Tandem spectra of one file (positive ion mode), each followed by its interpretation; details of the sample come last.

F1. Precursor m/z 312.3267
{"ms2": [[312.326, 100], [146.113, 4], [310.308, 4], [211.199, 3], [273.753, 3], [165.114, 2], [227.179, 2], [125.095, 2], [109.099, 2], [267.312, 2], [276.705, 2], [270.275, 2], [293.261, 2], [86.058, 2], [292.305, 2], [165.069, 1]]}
Composition C20H42NO+; not identified further. This scan alone may not settle the call. RT 8.3 min.

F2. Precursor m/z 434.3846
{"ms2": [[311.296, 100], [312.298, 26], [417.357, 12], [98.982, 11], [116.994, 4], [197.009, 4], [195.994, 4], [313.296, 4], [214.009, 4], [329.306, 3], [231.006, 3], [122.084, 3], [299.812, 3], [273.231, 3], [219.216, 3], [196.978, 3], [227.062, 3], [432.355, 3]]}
Composition C24H52NO5+; not identified further. Some main peaks are unassigned, so the spectrum may be mixed. RT 8.2 min.

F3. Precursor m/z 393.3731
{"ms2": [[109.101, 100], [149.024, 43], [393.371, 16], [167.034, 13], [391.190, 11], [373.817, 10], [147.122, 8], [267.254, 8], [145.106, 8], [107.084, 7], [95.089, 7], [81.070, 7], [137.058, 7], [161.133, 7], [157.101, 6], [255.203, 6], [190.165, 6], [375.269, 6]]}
Tentative composition C26H49O2+. This scan alone may not settle the call. Confidence 0.79. RT 8.4 min.
Fragment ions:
  393.371 C26H49O2+ (precursor)
  161.133 C12H17+
  109.101 C8H13+
  107.084 C8H11+
  81.070 C6H9+

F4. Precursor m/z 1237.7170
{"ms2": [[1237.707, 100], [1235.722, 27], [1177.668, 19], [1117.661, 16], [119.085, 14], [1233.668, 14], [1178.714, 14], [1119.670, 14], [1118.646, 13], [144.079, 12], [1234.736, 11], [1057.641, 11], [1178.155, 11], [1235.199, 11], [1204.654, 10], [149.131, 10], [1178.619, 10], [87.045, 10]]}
By mass alone: 119.085 C9H11+. Formula: undetermined. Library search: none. RT 8.3 min.

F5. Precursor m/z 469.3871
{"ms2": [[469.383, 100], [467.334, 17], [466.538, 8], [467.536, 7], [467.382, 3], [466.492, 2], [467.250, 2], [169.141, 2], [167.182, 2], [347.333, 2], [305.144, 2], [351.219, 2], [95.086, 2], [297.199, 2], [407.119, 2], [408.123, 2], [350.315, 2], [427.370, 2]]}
Tentative composition C26H54NaO5+. Another ion of the same compound would help confirm this. RT 8.5 min.

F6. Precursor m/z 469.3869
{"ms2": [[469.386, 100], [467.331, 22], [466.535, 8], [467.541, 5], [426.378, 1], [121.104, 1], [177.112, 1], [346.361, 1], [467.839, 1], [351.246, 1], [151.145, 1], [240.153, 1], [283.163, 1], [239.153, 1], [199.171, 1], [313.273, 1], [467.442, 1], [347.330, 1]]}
Tentative composition C26H54NaO5+. Another ion of the same compound would help confirm this. RT 8.5 min.

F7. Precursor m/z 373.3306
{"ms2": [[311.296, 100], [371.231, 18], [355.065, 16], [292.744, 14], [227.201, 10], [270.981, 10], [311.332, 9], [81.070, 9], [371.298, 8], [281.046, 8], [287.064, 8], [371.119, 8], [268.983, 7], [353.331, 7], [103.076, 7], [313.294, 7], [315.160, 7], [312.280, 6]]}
Likely formula C22H44O4 ([M+H]+, ion C22H45O4+). RT 8.3 min.

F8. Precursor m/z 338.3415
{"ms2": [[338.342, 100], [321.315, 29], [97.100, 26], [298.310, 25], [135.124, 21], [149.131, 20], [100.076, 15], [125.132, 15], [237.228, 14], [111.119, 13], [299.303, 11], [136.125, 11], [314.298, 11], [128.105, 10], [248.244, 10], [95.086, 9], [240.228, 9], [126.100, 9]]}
Likely formula C22H43NO ([M+H]+, ion C22H44NO+). RT 8.3 min.

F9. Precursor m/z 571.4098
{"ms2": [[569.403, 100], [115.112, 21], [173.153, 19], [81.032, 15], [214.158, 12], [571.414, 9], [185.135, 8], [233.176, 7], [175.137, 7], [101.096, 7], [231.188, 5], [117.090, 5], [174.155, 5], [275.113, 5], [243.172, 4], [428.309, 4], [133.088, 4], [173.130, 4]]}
By mass alone: 115.112 C7H15O+, 101.096 C6H13O+. Formula: undetermined. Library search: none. RT 8.5 min.

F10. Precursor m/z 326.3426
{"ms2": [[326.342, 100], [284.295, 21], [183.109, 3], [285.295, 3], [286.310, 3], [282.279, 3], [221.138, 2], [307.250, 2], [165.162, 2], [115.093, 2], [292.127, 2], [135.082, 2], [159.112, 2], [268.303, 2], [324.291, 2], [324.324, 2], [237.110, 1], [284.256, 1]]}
Composition C21H44NO+; not identified further. This scan alone may not settle the call. Confidence 0.94. RT 8.4 min.
Fragment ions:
  326.342 C21H44NO+ (precursor)
  286.310 C18H40NO+ loss of C3H4
  284.295 C18H38NO+ loss of C3H6
  282.279 C18H36NO+ loss of C3H8
Possible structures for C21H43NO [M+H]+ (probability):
  N-propyloctadecanamide, CCCCCCCCCCCCCCCCCC(=O)NCCC 14%
  none of these 86%

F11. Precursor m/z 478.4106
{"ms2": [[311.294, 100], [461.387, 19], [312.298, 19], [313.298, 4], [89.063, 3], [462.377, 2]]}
Composition C26H56NO6+; not identified further. Some main peaks are unassigned, so the spectrum may be mixed. RT 8.2 min.

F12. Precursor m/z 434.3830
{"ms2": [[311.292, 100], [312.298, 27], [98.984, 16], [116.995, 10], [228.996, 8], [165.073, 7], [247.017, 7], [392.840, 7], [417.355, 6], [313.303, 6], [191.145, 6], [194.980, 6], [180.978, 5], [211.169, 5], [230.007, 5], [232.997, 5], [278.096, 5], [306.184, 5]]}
Composition C24H52NO5+; not identified further. Some main peaks are unassigned, so the spectrum may be mixed. RT 8.2 min.

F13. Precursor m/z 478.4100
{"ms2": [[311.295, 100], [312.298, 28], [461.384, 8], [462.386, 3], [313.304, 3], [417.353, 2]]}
Composition C26H56NO6+; not identified further. Some main peaks are unassigned, so the spectrum may be mixed. RT 8.2 min.

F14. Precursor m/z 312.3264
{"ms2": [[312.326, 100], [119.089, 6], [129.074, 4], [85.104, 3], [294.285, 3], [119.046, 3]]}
Tentative composition C20H42NO+. RT 8.3 min.

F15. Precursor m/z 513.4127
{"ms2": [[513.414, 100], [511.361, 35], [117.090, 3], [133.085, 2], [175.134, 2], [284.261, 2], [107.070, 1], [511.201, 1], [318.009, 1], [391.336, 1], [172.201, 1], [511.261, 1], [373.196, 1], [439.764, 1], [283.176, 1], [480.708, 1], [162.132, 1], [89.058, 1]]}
Tentative composition C28H58NaO6+. Another ion of the same compound would help confirm this. RT 8.6 min.

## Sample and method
Species: Homo sapiens
Mass spectrometer: maXis
Preparation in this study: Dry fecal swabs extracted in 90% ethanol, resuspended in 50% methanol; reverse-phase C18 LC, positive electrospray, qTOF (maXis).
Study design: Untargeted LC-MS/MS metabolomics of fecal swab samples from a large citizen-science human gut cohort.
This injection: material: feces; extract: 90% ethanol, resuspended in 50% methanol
Dataset: AmericanGut3K dataset
MassIVE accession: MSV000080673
